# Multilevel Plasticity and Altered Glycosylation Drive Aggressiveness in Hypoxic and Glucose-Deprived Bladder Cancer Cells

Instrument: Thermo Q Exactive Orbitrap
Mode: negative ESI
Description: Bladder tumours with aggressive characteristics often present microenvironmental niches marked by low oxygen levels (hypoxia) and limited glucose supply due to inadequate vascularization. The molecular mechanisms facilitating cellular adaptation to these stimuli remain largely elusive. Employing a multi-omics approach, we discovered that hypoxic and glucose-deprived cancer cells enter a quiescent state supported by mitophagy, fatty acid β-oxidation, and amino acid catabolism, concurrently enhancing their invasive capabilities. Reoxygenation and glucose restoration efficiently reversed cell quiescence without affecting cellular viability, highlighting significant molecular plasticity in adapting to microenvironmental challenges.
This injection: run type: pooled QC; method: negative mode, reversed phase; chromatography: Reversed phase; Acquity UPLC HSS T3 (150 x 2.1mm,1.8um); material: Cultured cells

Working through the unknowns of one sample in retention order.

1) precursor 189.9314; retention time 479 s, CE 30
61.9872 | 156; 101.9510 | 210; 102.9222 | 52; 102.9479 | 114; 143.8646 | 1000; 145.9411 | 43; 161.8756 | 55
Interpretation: Likely inorganic or metal-containing ion. The spectrum may be mixed.

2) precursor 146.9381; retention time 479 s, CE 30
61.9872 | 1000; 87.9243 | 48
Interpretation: Likely inorganic or metal-containing ion. A better scan would help confirm this. The spectrum may be mixed.

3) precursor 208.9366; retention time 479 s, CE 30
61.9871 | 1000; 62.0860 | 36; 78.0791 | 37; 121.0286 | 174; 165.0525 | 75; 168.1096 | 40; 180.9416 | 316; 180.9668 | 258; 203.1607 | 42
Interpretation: Likely inorganic or metal-containing ion.

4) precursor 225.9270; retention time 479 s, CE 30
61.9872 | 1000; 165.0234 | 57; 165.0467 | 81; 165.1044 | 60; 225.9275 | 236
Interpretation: Likely inorganic or metal-containing ion. A better scan would help confirm this.

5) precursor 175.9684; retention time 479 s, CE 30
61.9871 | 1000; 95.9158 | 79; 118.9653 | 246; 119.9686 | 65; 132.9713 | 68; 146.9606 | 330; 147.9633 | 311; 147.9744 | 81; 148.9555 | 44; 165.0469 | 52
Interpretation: Likely inorganic or metal-containing ion. The spectrum may be mixed.

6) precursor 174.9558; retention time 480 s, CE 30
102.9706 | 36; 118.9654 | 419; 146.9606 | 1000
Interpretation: Likely inorganic or metal-containing ion.

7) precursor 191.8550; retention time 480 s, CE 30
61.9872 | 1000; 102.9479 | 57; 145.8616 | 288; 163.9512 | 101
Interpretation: Likely inorganic or metal-containing ion. The spectrum may be mixed.

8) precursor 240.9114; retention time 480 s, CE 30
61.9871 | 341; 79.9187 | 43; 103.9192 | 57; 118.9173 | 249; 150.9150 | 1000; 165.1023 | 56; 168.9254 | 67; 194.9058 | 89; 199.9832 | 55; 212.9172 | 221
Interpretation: Likely inorganic or metal-containing ion.

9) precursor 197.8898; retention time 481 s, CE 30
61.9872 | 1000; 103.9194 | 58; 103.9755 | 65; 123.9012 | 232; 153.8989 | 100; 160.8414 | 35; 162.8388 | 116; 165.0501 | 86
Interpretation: Likely inorganic or metal-containing ion. The spectrum may be mixed.

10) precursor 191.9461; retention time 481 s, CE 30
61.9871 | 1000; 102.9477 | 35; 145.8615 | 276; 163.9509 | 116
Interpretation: Likely inorganic or metal-containing ion.

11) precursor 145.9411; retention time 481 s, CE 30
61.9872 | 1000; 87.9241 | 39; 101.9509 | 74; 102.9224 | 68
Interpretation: Likely inorganic or metal-containing ion. The spectrum may be mixed.

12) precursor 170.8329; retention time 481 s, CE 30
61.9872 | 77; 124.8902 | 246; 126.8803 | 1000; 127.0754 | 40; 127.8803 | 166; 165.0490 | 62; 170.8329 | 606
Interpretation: Likely inorganic or metal-containing ion. The spectrum may be mixed.

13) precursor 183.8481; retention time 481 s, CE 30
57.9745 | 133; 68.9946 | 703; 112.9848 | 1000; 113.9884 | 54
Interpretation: Likely inorganic or metal-containing ion.

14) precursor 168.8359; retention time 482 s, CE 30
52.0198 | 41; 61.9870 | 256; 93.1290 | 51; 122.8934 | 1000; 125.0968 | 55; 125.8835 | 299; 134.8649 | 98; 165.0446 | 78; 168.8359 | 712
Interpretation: Likely inorganic or metal-containing ion. The spectrum may be mixed.

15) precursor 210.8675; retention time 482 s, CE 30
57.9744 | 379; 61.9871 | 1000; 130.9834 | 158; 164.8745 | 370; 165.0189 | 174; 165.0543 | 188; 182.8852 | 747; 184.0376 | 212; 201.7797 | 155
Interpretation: Likely inorganic or metal-containing ion.

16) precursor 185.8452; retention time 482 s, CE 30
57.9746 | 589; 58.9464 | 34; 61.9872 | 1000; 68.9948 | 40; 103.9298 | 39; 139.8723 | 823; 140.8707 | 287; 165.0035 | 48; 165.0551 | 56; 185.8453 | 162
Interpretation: Likely inorganic or metal-containing ion. The spectrum may be mixed.

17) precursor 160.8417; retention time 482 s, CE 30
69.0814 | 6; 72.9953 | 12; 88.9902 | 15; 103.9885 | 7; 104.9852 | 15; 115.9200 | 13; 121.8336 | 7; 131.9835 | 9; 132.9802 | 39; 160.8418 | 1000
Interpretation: Likely inorganic or metal-containing ion. A better scan would help confirm this.

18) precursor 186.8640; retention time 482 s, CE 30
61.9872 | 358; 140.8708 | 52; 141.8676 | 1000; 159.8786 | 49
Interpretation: Likely inorganic or metal-containing ion.

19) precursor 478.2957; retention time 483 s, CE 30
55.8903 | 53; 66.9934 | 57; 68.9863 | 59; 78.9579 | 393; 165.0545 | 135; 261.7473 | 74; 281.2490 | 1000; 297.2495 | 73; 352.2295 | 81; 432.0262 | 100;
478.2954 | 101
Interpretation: Ion formula C23H45NO7P-; adduct and structure open. A better scan would help confirm this.

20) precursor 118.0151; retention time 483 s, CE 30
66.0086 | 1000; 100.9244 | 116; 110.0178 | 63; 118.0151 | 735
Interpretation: Ion formula C3H4NO4-; adduct and structure open. A better scan would help confirm this. The spectrum may be mixed.

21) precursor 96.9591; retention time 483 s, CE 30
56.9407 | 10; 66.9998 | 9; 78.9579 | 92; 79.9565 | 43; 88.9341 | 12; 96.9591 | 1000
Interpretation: Likely inorganic or metal-containing ion.

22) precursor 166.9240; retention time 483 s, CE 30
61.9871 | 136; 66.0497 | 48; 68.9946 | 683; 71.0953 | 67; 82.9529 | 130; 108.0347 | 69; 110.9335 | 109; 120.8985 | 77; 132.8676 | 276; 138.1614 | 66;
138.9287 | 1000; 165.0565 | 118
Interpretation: Likely inorganic or metal-containing ion.

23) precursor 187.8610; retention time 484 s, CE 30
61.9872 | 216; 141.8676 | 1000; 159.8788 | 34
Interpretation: Likely inorganic or metal-containing ion.

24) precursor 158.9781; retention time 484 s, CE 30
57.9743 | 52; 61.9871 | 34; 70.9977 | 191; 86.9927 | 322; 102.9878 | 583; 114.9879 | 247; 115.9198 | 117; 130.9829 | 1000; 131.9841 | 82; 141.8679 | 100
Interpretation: Mass differences fit CO to 130.9829, CO2 to 114.9879. No confident formula. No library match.

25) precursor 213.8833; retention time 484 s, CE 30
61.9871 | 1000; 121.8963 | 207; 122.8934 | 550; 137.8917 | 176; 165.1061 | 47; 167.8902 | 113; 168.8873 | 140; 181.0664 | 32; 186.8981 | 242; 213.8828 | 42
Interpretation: Likely inorganic or metal-containing ion.
